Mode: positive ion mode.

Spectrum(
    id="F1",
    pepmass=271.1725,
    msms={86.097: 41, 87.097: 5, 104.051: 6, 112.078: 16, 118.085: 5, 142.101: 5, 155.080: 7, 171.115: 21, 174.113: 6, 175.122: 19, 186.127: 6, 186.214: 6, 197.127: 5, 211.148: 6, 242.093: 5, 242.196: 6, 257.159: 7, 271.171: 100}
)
By mass alone: 118.085 C5H12NO2+, 86.097 C5H12N+. Commonly read as 86.097 (leucine or isoleucine immonium), though other structures fit. Retention 2.2 min.

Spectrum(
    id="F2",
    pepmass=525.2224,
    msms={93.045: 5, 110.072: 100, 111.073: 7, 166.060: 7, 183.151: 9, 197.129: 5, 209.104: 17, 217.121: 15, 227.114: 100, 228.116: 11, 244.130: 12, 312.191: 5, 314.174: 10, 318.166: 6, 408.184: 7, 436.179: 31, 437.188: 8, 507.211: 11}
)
Likely formula C22H32N6O9 ([M+H]+, ion C22H33N6O9+). Estimated probability 0.70. Retention 2.5 min.
Assigned peaks: 436.179 C19H26N5O7+ (loss of C3H7NO2); 244.130 C10H18N3O4+; 197.129 C10H17N2O2+; 183.151 C10H19N2O+; 110.072 C5H8N3+; 93.045 C5H5N2+

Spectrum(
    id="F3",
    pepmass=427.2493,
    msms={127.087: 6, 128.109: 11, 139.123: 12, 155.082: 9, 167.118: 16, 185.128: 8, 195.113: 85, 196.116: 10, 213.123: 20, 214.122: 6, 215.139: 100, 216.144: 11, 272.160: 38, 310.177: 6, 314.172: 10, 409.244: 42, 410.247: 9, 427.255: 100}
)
Likely formula C20H34N4O6 ([M+H]+, ion C20H35N4O6+). Estimated probability 0.80. Retention 2.7 min.
Assigned peaks: 427.255 precursor; 409.244 C20H33N4O5+ (loss of H2O); 314.172 C14H24N3O5+; 310.177 C15H24N3O4+; 272.160 C12H22N3O4+; 215.139 C10H19N2O3+; 213.123 C10H17N2O3+; 195.113 C10H15N2O2+; 185.128 C9H17N2O2+; 167.118 C9H15N2O+; 155.082 C7H11N2O2+; 139.123 C8H15N2+; 128.109 C7H14NO+; 127.087 C6H11N2O+

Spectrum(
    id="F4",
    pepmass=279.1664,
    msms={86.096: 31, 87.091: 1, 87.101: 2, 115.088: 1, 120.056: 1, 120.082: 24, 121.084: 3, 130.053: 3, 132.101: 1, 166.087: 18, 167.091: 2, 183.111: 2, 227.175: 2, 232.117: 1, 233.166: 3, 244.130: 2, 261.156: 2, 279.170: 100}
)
Likely H-Leu-Phe-OH, CC(C)CC(N)C(=O)NC(Cc1ccccc1)C(=O)O or a close isomer (C15H22N2O3, [M+H]+). Class: Carboxylic acids and derivatives. Estimated probability 0.71. Retention 2.7 min.
Possible structures for C15H22N2O3 [M+H]+ (probability): H-Leu-Phe-OH, CC(C)CC(N)C(=O)NC(Cc1ccccc1)C(=O)O (0.50); H-Ile-Phe, CCC(C)C(N)C(=O)NC(Cc1ccccc1)C(=O)O (0.06); not listed (0.44)
Assigned peaks: 279.170 precursor; 233.166 C14H21N2O+ (loss of CH2O2); 166.087 C9H12NO2+; 132.101 C6H14NO2+; 120.082 C8H10N+; 115.088 C5H11N2O+; 86.096 C5H12N+

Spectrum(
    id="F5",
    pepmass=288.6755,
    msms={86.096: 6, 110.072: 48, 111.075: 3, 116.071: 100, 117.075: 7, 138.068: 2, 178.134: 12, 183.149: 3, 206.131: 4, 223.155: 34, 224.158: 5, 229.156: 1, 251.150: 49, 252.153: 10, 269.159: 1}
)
By mass alone: 86.096 C5H12N+. Retention 2.8 min.

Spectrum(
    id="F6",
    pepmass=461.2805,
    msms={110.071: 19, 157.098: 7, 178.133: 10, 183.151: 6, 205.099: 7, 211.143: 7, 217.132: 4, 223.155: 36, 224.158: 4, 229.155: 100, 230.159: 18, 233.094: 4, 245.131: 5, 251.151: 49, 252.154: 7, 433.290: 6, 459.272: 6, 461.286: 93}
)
Tentative formulas, best first: C26H41N2O3S+ 0.14. Retention 2.8 min.

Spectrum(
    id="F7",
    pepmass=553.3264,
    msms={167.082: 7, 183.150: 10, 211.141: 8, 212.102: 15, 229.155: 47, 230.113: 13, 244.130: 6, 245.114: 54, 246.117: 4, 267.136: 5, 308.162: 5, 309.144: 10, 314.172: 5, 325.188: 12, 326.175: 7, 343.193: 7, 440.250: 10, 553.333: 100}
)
Likely formula C26H44N6O7 ([M+H]+, ion C26H45N6O7+). Estimated probability 0.83. Retention 2.9 min.
Assigned peaks: 553.333 precursor; 440.250 C20H34N5O6+; 326.175 C15H24N3O5+; 325.188 C15H25N4O4+; 314.172 C14H24N3O5+; 308.162 C15H22N3O4+; 244.130 C10H18N3O4+; 230.113 C9H16N3O4+; 229.155 C11H21N2O3+; 212.102 C9H14N3O3+; 211.141 C6H19N4O4+; 183.150 C10H19N2O+; 167.082 C8H11N2O2+

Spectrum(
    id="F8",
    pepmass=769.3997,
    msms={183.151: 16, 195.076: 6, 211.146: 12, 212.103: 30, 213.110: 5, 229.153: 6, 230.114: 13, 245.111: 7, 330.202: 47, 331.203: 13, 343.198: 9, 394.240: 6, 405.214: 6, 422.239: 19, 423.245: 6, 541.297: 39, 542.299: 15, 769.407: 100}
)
Likely formula C34H56N8O12 ([M+H]+, ion C34H57N8O12+). Estimated probability 0.89. Retention 2.9 min.
Assigned peaks: 769.407 precursor; 212.103 C9H14N3O3+; 211.146 C11H19N2O2+; 183.151 C10H19N2O+

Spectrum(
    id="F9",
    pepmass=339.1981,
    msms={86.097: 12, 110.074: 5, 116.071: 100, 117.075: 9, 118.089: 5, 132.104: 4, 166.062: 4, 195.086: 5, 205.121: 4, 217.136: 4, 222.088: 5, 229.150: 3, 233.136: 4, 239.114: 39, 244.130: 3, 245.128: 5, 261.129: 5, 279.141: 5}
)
Tentative composition C16H27N4O4+. Estimated probability 0.77. Retention 3.0 min.
Assigned peaks: 239.114 C10H15N4O3+; 222.088 C10H12N3O3+; 132.104 C6H14NO2+; 116.071 C5H10NO2+; 86.097 C5H12N+

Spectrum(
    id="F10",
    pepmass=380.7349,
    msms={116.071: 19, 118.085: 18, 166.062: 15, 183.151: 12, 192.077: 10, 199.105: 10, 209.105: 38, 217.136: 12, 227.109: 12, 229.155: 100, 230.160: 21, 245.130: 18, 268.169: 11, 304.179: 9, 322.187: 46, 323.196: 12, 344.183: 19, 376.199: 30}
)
By mass alone: 116.071 C5H10NO2+. Retention 3.4 min.

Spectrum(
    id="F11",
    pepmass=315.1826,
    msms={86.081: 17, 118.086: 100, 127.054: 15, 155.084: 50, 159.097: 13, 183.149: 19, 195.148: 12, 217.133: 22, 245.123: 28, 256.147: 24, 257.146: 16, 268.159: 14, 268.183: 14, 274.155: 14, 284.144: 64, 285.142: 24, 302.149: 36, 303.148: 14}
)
Precursor loses CH5N to 284.144. By mass alone: 118.086 C5H12NO2+. Retention 3.5 min.

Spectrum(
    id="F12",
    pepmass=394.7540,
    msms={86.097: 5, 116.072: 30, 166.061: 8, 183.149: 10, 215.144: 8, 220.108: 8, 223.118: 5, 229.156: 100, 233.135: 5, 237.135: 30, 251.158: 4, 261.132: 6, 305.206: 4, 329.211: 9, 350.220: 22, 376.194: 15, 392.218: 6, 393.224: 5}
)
By mass alone: 116.072 C5H10NO2+, 86.097 C5H12N+. Retention 3.6 min.

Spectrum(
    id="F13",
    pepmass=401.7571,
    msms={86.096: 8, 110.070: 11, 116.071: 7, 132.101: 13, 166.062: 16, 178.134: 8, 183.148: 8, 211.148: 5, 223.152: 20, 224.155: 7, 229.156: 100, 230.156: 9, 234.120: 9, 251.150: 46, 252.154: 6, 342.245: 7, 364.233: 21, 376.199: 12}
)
By mass alone: 116.071 C5H10NO2+, 86.096 C5H12N+. Retention 3.7 min.

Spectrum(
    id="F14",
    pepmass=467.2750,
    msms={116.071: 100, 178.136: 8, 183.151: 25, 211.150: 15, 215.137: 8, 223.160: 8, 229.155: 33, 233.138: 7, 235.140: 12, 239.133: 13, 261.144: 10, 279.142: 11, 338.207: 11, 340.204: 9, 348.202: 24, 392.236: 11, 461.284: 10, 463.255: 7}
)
By mass alone: 116.071 C5H10NO2+. Retention 3.8 min.

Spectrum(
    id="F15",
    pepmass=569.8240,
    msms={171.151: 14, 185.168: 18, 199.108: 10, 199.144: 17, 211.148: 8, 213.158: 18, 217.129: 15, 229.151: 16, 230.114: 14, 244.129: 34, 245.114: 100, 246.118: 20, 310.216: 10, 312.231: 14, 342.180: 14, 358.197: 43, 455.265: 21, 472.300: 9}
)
By mass alone: 171.151 C9H19N2O+. Retention 3.9 min.

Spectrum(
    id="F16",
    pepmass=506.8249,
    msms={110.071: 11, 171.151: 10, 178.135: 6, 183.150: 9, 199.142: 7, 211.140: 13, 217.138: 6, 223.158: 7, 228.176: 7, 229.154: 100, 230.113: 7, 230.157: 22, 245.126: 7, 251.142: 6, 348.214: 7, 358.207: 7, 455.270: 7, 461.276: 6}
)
By mass alone: 171.151 C9H19N2O+. Retention 3.9 min.

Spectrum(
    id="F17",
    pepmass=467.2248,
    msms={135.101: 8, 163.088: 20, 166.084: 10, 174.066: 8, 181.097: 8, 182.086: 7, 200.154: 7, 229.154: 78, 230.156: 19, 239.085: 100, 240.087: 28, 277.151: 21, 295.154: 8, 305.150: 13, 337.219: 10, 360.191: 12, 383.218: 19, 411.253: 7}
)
By mass alone: 135.101 C6H15O3+. Tentative formulas, best first: C25H31N4O5+ 0.15. Retention 3.9 min.

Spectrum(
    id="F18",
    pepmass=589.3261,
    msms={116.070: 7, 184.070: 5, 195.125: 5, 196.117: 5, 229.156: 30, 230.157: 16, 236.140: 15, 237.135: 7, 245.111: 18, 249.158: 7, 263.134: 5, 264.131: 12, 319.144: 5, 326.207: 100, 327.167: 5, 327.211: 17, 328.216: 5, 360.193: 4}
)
Likely formula C29H44N6O7 ([M+H]+, ion C29H45N6O7+). Estimated probability 0.80. Retention 4.1 min.
Assigned peaks: 360.193 C19H26N3O4+; 327.167 C14H23N4O5+; 319.144 C20H19N2O2+; 264.131 C8H18N5O5+; 263.134 C9H19N4O5+; 245.111 C5H17N4O7+; 236.140 C12H18N3O2+; 230.157 C15H20NO+; 229.156 C11H21N2O3+; 196.117 C7H18NO5+

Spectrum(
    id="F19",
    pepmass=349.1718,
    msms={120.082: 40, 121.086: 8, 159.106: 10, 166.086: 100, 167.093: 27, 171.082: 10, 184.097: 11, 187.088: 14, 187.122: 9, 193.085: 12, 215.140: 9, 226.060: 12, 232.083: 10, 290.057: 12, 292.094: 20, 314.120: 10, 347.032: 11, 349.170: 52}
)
By mass alone: 120.082 C8H10N+. Commonly read as 120.082 (phenylalanine immonium), though other structures fit. Retention 4.1 min.

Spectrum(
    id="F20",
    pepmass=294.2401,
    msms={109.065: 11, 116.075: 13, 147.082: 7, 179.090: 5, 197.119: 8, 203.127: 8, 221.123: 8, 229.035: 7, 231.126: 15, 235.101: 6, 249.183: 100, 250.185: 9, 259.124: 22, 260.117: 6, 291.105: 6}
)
Precursor loses C2H7N to 249.183. Tentative formulas, best first: C18H32NO2+ 0.18. Retention 4.2 min.

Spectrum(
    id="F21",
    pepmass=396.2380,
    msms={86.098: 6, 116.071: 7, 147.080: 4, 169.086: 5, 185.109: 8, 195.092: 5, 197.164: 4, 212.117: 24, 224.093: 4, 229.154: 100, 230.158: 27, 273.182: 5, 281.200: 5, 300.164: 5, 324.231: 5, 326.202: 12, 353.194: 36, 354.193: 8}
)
By mass alone: 116.071 C5H10NO2+, 86.098 C5H12N+. Retention 4.2 min.

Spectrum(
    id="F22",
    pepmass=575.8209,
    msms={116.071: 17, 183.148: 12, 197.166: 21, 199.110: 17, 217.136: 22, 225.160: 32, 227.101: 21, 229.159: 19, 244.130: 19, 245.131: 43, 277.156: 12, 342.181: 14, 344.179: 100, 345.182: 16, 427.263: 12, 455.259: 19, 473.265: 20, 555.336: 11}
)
By mass alone: 116.071 C5H10NO2+. Retention 4.2 min.

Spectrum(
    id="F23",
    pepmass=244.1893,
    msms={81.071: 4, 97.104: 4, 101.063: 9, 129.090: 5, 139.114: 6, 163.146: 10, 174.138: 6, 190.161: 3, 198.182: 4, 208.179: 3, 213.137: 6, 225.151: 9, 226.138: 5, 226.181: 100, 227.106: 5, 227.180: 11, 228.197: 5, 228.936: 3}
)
Tentative composition C13H26NO3+. A better scan would help confirm this. Estimated probability 0.75. Retention 4.2 min.
Assigned peaks: 226.181 C13H24NO2+ (loss of H2O); 129.090 C7H13O2+; 81.071 C6H9+

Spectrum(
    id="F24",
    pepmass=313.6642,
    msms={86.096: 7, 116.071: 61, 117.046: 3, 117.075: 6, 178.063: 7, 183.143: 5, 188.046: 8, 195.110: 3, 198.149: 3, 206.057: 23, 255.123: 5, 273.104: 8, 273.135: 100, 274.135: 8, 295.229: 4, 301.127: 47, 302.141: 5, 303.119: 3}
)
By mass alone: 86.096 C5H12N+. Retention 4.3 min.

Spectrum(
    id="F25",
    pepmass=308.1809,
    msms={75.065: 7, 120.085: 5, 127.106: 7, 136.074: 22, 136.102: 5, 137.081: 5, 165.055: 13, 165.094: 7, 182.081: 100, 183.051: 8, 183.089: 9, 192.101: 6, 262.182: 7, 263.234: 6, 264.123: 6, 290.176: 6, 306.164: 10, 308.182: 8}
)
Tentatively Tyr-C8:0, CCCCCCCC(=O)NC(Cc1ccc(O)cc1)C(=O)O or a related isomer (C17H25NO4, [M+H]+). Class: Carboxylic acids and derivatives. Estimated probability 0.58. Retention 4.4 min.
Possible structures for C17H25NO4 [M+H]+ (probability): Tyr-C8:0, CCCCCCCC(=O)NC(Cc1ccc(O)cc1)C(=O)O (0.45); not listed (0.55)
Assigned peaks: 290.176 C17H24NO3+ (loss of H2O); 264.123 C14H18NO4+ (loss of C3H8); 262.182 C16H24NO2+ (loss of CH2O2); 192.101 C11H14NO2+; 182.081 C9H12NO3+; 165.055 C9H9O3+; 137.081 C5H13O4+; 136.074 C8H10NO+

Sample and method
Mass spectrometer: maXis
Preparation in this study: Mouse samples and SA113 culture extracts (EtOAc/CHCl3 or MeOH) analysed by LC-MS on a maXis qTOF instrument.
Sample: strain: SA113; run type: medium control; extract: methanol
Study: Staphylococcus aureus SA113 - Mice atopic dermatitis experiments
Tags: atopic dermatitis, Staphylococcus aureus
Repository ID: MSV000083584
